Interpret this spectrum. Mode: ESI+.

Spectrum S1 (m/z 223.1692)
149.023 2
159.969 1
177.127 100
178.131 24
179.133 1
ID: C14H23O2+; most likely C14H22O2 as [M+H]+. No structure assigned. The spectrum may be mixed. RT = 10.4 min Energy setting: 30.
Peak formulas, by exact mass: 177.127 C12H17O+ (C2H6O lost)

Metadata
Organism: Mus musculus
MS platform: Thermo Q Exactive Orbitrap
Method: positive mode
Time: day 21 after surgery
Material: kidney
Strain: C57BL/6
Treatment: sham surgery
Title: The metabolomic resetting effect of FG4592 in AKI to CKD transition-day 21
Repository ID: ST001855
